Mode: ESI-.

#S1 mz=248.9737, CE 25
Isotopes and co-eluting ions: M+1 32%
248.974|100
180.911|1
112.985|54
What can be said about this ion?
Likely inorganic or metal-containing ion. Estimated probability 0.80. Observed at 969 s.

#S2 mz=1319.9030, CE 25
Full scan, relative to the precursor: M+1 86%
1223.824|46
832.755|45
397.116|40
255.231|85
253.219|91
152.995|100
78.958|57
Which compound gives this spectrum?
Likely the lipid CL 62:2 (C71H134O17P2, [M-H]-). This scan alone may not settle the call. Estimated probability 0.76. Observed at 961 s.
Fragment ions: 152.995: C3H6O5P- | 253.219: C16H29O2- | 832.755: C53H100O6-• | 1223.824: C68H121O14P2-

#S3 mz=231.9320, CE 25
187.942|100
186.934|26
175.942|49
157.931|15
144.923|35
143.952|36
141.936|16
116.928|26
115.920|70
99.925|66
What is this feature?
Likely inorganic or metal-containing ion. Estimated probability 0.80. Observed at 970 s.

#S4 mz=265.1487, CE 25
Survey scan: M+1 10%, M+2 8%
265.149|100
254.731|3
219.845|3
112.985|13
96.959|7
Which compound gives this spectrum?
Tentative composition C12H25O4S-. Observed at 958 s.

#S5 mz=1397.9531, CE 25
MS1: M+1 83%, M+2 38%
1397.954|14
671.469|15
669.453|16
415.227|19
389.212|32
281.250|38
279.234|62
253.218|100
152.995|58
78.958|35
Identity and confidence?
Tentatively the lipid CL 68:5 (C77H140O17P2, [M-H]-). This scan alone may not settle the call. Estimated probability 0.50. Observed at 966 s.
Fragment ions: 152.995: C3H6O5P- | 253.218: C16H29O2- | 279.234: C18H31O2- | 281.250: C18H33O2- | 389.212: C19H34O6P- | 415.227: C21H36O6P- | 1397.954: C77H139O17P2- (precursor)

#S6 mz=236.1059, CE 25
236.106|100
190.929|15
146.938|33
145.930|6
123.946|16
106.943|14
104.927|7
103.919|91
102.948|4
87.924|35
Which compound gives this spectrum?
Likely inorganic or metal-containing ion. Estimated probability 0.80. The spectrum may be mixed. Observed at 965 s.

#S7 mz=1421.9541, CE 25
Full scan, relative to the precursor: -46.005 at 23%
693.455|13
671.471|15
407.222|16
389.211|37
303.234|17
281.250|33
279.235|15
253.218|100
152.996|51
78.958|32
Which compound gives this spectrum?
Tentative composition C79H139O17P2-. This scan alone may not settle the call. Estimated probability 0.79. Observed at 955 s.
Fragment ions: 152.996: C3H6O5P- | 253.218: C16H29O2- | 279.235: C18H31O2- | 281.250: C18H33O2- | 303.234: C20H31O2- | 389.211: C19H34O6P- | 407.222: C19H36O7P-

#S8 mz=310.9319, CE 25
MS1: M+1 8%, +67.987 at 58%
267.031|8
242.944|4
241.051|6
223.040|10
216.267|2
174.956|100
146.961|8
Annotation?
Likely inorganic or metal-containing ion. Estimated probability 0.80. Observed at 968 s.

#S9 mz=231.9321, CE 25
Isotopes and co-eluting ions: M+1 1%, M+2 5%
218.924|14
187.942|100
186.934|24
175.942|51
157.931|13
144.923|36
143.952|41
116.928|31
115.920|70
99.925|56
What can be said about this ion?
Likely inorganic or metal-containing ion. Estimated probability 0.80. Observed at 957 s.

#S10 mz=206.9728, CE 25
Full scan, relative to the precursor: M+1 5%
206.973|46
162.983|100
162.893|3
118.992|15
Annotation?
Likely inorganic or metal-containing ion. Estimated probability 0.80. Observed at 957 s.

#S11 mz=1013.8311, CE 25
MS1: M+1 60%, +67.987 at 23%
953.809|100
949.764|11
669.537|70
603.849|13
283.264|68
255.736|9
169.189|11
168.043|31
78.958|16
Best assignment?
C58H114N2O9P-; most likely C57H113N2O7P as [M+HCOO]-. No structure assigned. Estimated probability 0.88. Observed at 970 s.
Structure candidates for C57H113N2O7P [M+HCOO]-, most likely first: 23% CCCCCCCCCCCCCC=CC(OC(=O)CCCCCCCCCCCCCCCCC)C(COP(=O)([O-])OCC[N+](C)(C)C)NC(=O)CCCCCCCCCCCCCCC | 11% CCCCCCCCCCCC=CC(OC(=O)CCCCCCCCCCCCCCCCC)C(COP(=O)([O-])OCC[N+](C)(C)C)NC(=O)CCCCCCCCCCCCCCCCC | 3% CCCCCCCCCCCCC=CC(OC(=O)CCCCCCCCCCCCCCCCC)C(COP(=O)([O-])OCC[N+](C)(C)C)NC(=O)CCCCCCCCCCCCCCCC | 63% not listed
Fragment ions: 168.043: C4H11NO4P- | 669.537: C38H74N2O5P- | 949.764: C57H106O8P- | 953.809: C56H110N2O7P-

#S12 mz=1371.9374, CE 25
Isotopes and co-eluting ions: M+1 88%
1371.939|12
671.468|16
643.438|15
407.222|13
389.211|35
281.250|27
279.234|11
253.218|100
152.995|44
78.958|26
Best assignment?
Tentative composition C75H137O17P2-. Estimated probability 0.61. Observed at 965 s.
Fragment ions: 152.995: C3H6O5P- | 253.218: C16H29O2- | 279.234: C18H31O2- | 281.250: C18H33O2- | 389.211: C19H34O6P- | 407.222: C19H36O7P- | 1371.939: C75H137O17P2- (precursor)

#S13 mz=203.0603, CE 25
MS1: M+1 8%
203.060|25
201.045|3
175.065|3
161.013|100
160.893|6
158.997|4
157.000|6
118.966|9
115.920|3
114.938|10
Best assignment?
Mass differences fit C3H6 to 161.013. Candidate ion formulas, none certain: C8H12ClN2O2- (58% of fragment height). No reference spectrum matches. Observed at 951 s.

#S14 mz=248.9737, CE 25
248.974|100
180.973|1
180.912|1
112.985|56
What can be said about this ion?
Likely inorganic or metal-containing ion. This scan alone may not settle the call. Estimated probability 0.78. The spectrum may be mixed. Observed at 956 s.

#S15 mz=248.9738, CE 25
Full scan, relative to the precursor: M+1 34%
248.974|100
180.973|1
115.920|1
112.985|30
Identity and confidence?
Likely inorganic or metal-containing ion. This scan alone may not settle the call. Estimated probability 0.78. Observed at 962 s.

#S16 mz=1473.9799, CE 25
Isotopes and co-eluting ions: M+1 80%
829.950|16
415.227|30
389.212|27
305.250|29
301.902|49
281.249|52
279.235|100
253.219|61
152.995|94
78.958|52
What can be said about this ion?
Tentatively the lipid CL 74:10 (C83H142O17P2, [M-H]-). What was isolated is the M+2 isotope of that ion. Estimated probability 0.50. Observed at 957 s.

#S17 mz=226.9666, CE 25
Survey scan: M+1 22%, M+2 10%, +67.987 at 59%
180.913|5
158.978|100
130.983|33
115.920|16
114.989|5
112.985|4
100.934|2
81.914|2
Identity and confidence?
Likely inorganic or metal-containing ion. Estimated probability 0.80. Observed at 954 s.

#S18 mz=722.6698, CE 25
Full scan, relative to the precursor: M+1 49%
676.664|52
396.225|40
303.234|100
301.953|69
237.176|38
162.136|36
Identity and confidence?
Ion formula C45H88NO5-; adduct and structure open. Some main peaks are unassigned, so the spectrum may be mixed. Observed at 962 s.

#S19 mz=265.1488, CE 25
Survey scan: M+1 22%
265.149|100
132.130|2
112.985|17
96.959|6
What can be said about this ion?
Tentative composition C12H25O4S-. Observed at 966 s.

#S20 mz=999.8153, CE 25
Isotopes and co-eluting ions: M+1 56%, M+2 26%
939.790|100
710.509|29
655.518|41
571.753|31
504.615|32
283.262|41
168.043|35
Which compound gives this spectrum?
Tentative composition C57H112N2O9P-. Observed at 964 s.

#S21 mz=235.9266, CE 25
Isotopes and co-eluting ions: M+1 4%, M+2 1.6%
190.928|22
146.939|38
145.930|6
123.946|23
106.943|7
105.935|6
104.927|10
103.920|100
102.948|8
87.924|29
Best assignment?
Likely inorganic or metal-containing ion. Estimated probability 0.80. Observed at 955 s.

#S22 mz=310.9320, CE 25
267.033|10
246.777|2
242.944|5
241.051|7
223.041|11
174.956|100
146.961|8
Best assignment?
Likely inorganic or metal-containing ion. Estimated probability 0.80. The spectrum may be mixed. Observed at 959 s.

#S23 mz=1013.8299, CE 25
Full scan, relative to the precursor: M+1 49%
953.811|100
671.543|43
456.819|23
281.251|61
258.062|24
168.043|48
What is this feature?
Tentative composition C58H114N2O9P-. This scan alone may not settle the call. Observed at 959 s.

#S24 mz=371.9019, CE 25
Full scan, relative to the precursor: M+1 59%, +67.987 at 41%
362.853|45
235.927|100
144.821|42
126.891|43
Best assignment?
Likely inorganic or metal-containing ion. Estimated probability 0.65. Observed at 968 s.

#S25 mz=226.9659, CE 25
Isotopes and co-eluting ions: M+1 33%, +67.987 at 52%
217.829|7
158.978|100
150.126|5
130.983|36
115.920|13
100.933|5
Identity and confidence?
Likely inorganic or metal-containing ion. Estimated probability 0.80. Observed at 963 s.

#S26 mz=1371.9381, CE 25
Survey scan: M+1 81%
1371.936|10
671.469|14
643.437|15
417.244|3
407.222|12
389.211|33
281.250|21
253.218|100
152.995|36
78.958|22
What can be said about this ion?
Tentative composition C75H137O17P2-. Estimated probability 0.61. Observed at 953 s.
Fragment ions: 152.995: C3H6O5P- | 253.218: C16H29O2- | 281.250: C18H33O2- | 389.211: C19H34O6P- | 407.222: C19H36O7P- | 1371.936: C75H137O17P2- (precursor)

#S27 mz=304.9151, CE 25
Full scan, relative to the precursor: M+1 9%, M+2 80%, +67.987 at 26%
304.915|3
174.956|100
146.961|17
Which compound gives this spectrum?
Likely inorganic or metal-containing ion. Estimated probability 0.65. Observed at 951 s.

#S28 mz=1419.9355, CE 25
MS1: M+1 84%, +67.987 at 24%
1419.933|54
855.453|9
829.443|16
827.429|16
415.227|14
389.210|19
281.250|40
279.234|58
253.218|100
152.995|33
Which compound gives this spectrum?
Tentatively the lipid CL 68:5 (C77H140O17P2, [M+Na-2H]-). Another ion of the same compound would help confirm this. Estimated probability 0.50. Observed at 965 s.
Fragment ions: 253.218: C16H29O2- | 279.234: C18H31O2- | 281.250: C18H33O2- | 1419.933: C77H138NaO17P2- (precursor)

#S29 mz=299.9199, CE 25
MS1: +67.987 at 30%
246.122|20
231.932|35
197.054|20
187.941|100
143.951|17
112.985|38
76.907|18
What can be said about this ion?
Likely inorganic or metal-containing ion. Estimated probability 0.80. Observed at 963 s.

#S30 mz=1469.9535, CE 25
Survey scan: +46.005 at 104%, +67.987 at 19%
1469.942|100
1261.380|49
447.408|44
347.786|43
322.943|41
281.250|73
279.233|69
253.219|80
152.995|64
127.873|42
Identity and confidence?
Tentative composition C83H139O17P2-. Estimated probability 0.63. Observed at 965 s.
Fragment ions: 253.219: C16H29O2- | 279.233: C18H31O2- | 281.250: C18H33O2- | 322.943: CH9O15P2- | 447.408: C26H55O5- | 1469.942: C83H139O17P2- (precursor)

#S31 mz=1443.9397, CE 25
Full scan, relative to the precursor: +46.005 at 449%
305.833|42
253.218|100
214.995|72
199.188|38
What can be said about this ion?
Tentative composition C81H137O17P2-. Observed at 963 s.

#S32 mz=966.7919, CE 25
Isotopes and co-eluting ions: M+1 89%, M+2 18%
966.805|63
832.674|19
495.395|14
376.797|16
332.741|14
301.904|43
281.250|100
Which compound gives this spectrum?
C57H109NO8P-; most likely C57H110NO8P as [M-H]-. No structure assigned. This scan alone may not settle the call. Estimated probability 0.92. Observed at 961 s.
Structure candidates for C57H110NO8P [M-H]-, most likely first: 25% CCCCCCC=CCCCCCCCCCC(=O)OC(COC=CCCCCCCCCCCCCCCCC)COP(=O)(O)OCCNC(=O)CCCCCCCCCCCCCCC | 75% not listed
Fragment ions: 281.250: C18H33O2- | 495.395: C29H53NO5-• | 832.674: C51H93O6P-•

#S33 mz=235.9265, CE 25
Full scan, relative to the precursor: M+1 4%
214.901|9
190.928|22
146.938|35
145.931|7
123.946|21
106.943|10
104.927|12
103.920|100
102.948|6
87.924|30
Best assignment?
Likely inorganic or metal-containing ion. Estimated probability 0.80. Observed at 963 s.

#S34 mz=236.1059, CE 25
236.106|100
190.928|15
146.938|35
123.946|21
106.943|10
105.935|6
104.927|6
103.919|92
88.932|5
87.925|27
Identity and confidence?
Likely inorganic or metal-containing ion. Estimated probability 0.80. The spectrum may be mixed. Observed at 955 s.

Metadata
Sample origin: Homo sapiens
Mass spectrometer: ABI Sciex 6600 TripleTOF
Preparation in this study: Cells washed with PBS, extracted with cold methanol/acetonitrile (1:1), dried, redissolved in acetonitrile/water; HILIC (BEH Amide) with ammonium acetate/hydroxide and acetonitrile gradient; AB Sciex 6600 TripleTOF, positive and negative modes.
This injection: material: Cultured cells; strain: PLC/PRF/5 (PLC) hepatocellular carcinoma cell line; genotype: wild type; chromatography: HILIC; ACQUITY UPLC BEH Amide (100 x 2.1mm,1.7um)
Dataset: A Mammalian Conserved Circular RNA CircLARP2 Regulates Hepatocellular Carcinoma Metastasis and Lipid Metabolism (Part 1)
